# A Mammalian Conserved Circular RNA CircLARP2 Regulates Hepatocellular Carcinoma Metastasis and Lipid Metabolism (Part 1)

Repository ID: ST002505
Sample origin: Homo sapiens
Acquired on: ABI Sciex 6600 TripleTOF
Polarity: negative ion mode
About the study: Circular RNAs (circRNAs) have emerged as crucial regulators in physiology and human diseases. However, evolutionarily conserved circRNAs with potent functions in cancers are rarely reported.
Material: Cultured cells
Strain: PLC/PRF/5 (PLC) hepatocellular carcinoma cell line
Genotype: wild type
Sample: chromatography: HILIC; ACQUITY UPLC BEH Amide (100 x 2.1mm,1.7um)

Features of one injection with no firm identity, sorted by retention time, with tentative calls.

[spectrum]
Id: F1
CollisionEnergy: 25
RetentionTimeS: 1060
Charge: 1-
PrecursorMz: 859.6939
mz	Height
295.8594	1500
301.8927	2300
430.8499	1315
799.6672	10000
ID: Tentative composition C48H96N2O8P-.

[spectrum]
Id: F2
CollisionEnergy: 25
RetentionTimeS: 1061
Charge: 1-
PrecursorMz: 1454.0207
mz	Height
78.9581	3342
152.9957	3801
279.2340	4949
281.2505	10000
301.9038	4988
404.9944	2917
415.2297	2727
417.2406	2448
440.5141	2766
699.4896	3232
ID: Ion C81H147O17P2-, likely [M-H]- of C81H148O17P2; structure open.

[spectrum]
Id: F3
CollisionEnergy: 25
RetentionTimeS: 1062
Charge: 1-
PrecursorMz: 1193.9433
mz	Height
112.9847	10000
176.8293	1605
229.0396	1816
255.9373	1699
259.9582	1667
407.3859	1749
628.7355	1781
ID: Tentative composition C67H131N2NaO11P-. This ion alone may not settle the call.

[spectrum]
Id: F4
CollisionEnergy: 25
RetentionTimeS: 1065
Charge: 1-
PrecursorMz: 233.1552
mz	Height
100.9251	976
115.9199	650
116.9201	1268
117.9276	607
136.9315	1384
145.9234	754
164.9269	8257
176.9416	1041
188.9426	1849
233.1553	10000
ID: Reads as inorganic or metal-containing ion. The spectrum may be mixed.

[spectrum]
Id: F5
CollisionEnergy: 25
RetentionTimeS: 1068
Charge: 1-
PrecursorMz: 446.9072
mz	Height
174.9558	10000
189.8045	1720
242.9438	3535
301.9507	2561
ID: Reads as inorganic or metal-containing ion.

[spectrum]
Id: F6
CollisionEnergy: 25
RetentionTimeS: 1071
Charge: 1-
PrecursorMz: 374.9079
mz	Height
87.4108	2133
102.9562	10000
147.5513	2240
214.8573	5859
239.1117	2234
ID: Probably not a sample metabolite as such: salt cluster ion, C5H5O10ClNa5-. A better scan would help confirm this.

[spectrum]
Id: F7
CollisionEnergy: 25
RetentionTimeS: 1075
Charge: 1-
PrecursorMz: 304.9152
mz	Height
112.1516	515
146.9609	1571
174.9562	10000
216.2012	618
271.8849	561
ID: Reads as inorganic or metal-containing ion.

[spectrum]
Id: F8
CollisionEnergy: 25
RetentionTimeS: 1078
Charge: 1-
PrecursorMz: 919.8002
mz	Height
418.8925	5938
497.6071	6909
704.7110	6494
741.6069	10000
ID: Tentative composition C57H107O8-. Much of the strong signal is not assigned to this ion.

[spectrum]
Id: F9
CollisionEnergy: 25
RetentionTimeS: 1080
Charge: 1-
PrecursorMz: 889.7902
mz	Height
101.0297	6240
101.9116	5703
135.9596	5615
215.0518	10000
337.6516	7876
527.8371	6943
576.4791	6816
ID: Tentative composition C56H105O7-. Much of the strong signal is not assigned to this ion.

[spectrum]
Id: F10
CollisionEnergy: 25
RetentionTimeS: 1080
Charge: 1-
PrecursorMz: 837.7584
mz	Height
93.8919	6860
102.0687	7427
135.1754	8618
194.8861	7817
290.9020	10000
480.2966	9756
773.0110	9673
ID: Tentative composition C52H101O7-. Much of the strong signal is not assigned to this ion.

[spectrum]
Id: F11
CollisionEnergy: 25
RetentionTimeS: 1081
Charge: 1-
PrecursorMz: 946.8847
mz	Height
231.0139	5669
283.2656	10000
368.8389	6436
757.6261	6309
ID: Ion formula C60H116NO6-; adduct and structure open. Much of the strong signal is not assigned to this ion. The spectrum may be mixed.

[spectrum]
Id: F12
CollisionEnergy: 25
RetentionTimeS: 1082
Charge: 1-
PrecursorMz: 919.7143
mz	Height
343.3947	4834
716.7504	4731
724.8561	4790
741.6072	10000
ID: Tentative composition C50H100N2O10P-. This ion alone may not settle the call.

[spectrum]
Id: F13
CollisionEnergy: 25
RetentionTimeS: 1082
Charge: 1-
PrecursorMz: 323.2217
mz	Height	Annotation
102.9564	1595
151.1793	437
216.2154	746
255.2341	10000	C16H31O2- (loss of CHNaO2)
260.9040	474
265.1505	481
323.2228	4053	precursor
ID: Tentative composition C17H32NaO4-. This ion alone may not settle the call.

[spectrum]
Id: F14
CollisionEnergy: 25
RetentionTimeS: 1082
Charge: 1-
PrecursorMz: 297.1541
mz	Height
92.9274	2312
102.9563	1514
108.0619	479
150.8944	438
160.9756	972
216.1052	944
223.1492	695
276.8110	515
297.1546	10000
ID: Reads as inorganic or metal-containing ion. A better scan would help confirm this.

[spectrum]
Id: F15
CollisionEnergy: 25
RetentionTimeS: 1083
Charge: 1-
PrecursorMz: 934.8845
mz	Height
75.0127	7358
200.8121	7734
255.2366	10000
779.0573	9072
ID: Tentative composition C59H116NO6-. A better scan would help confirm this. Much of the strong signal is not assigned to this ion.

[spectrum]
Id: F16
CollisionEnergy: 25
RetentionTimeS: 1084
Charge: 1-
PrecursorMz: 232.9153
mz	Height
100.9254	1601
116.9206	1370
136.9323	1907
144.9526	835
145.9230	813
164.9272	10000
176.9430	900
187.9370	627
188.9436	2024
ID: Reads as inorganic or metal-containing ion. The spectrum may be mixed.

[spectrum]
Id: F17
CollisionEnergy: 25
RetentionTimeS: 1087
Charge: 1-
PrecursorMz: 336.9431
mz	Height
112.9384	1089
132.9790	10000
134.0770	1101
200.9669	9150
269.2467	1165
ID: Reads as inorganic or metal-containing ion.

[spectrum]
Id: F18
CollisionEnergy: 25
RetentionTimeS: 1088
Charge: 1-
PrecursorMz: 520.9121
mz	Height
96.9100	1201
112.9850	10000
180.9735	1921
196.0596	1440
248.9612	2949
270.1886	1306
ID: Reads as inorganic or metal-containing ion.

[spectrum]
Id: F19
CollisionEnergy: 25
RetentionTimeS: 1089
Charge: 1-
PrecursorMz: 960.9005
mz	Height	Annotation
283.2656	10000	C18H35O2-
291.1468	1786
419.1438	2069
620.5424	1855	C39H72O5-•
665.6924	1868
760.1821	2006
ID: Tentative composition C61H118NO6-.

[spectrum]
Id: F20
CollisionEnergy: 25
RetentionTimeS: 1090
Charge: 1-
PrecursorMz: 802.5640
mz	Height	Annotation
95.1168	4470
150.0961	4763
214.1838	9487
253.2187	9922	C16H29O2-
281.2497	10000	C18H33O2-
ID: Probably PC 34:2, C42H80NO8P, as [M+HCOO]-.

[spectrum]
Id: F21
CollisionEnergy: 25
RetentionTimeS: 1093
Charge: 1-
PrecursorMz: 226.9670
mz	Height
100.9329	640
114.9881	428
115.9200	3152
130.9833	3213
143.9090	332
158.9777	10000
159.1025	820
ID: Reads as inorganic or metal-containing ion.

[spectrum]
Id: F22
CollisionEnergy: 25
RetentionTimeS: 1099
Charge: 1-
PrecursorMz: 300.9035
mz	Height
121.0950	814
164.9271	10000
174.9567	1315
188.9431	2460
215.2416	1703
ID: Reads as inorganic or metal-containing ion.

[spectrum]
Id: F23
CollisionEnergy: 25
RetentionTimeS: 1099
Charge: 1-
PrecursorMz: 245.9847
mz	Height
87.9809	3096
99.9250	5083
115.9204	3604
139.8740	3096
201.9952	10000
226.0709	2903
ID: Reads as inorganic or metal-containing ion.

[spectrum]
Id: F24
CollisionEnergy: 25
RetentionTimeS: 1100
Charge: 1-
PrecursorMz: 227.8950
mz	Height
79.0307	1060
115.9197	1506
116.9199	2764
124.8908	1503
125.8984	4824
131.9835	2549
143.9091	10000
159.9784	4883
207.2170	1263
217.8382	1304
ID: Reads as inorganic or metal-containing ion.

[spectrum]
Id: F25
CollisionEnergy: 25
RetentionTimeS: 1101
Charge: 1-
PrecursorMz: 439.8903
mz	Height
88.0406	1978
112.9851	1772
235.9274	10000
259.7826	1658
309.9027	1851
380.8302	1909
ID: Reads as inorganic or metal-containing ion.

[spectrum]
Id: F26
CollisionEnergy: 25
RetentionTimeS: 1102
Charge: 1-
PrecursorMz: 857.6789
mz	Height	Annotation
78.9211	1649
101.1651	1720
168.0433	2576	C4H11NO4P-
206.3680	1555
797.6542	10000	C46H90N2O6P- (loss of C2H4O2)
ID: Ion C48H94N2O8P-, likely [M+CH3COO]- of C46H91N2O6P; structure open.

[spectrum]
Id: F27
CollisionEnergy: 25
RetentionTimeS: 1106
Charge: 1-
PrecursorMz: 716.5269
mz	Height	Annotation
142.8874	1439
173.0183	1790
217.9010	2169
253.2180	7261	C16H29O2-
255.2341	5532	C16H31O2-
269.7113	1537
281.2485	10000	C18H33O2-
439.1890	1909
716.5162	2898
ID: Ion C39H75NO8P-, likely [M-H]- of C39H76NO8P; structure open.

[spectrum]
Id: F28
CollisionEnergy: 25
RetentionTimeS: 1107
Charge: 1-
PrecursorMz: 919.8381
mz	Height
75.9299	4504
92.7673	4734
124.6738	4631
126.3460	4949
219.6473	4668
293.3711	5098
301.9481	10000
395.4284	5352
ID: Tentative composition C58H111O7-. Much of the strong signal is not assigned to this ion.

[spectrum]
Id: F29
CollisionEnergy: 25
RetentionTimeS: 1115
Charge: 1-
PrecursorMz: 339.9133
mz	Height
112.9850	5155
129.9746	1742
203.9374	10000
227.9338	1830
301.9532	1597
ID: Reads as inorganic or metal-containing ion.

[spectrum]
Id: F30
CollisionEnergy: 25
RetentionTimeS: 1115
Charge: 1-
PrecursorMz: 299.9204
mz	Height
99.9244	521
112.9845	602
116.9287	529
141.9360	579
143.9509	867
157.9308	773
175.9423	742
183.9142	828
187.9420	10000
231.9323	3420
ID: Reads as inorganic or metal-containing ion.

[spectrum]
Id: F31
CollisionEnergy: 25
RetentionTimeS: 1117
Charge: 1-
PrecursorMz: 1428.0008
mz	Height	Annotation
78.9582	4336
152.9958	5781	C3H6O5P-
221.9532	2229
253.2192	4719
281.2494	10000	C18H33O2-
314.7842	2297
387.4590	2249
417.2443	3318	C28H33O3-
604.9641	2360
ID: Tentative composition C79H145O17P2-. A better scan would help confirm this.

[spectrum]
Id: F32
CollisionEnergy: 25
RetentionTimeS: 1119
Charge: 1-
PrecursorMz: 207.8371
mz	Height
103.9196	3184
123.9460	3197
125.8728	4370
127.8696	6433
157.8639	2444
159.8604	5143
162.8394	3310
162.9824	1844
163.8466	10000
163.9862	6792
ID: Reads as inorganic or metal-containing ion. The spectrum may be mixed.

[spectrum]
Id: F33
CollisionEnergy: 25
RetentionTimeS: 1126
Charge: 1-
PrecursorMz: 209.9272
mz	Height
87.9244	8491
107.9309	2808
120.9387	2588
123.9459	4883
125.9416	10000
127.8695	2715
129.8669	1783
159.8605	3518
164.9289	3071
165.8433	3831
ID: Reads as inorganic or metal-containing ion.

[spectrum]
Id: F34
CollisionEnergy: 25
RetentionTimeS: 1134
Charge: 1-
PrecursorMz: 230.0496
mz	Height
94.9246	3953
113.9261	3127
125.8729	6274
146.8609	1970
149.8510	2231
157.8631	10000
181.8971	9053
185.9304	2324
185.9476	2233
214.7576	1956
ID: Reads as inorganic or metal-containing ion. The spectrum may be mixed.
